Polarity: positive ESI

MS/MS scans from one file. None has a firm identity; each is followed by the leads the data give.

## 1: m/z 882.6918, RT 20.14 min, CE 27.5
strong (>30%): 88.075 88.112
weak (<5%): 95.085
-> Low-mass fragments fit 88.112 C5H14N+, 88.075 C4H10NO+. No confident formula. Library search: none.

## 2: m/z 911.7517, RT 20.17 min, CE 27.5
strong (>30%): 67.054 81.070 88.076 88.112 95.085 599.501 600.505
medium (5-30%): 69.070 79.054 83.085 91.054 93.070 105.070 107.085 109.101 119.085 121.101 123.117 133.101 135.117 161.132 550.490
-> Low-mass fragments fit 161.132 C12H17+, 135.117 C10H15+, 133.101 C10H13+, 123.117 C9H15+, 121.101 C9H13+, 119.085 C9H11+, 109.101 C8H13+, 107.085 C8H11+, 105.070 C8H9+, 95.085 C7H11+, 93.070 C7H9+, 91.054 C7H7+, 88.112 C5H14N+, 88.076 C4H10NO+, 83.085 C6H11+, 81.070 C6H9+, 79.054 C6H7+, 69.070 C5H9+, 67.054 C5H7+. Possible markers: 91.054 (benzyl or tropylium). No confident formula. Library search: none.

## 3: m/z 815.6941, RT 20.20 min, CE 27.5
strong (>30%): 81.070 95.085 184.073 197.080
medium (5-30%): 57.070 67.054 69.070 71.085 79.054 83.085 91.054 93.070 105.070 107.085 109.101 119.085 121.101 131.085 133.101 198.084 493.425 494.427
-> Low-mass fragments fit 133.101 C10H13+, 131.085 C10H11+, 121.101 C9H13+, 119.085 C9H11+, 109.101 C8H13+, 107.085 C8H11+, 105.070 C8H9+, 95.085 C7H11+, 93.070 C7H9+, 91.054 C7H7+, 83.085 C6H11+, 81.070 C6H9+, 79.054 C6H7+, 71.085 C5H11+, 69.070 C5H9+, 67.054 C5H7+, 57.070 C4H9+. Possible markers: 91.054 (benzyl or tropylium). No confident formula. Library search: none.
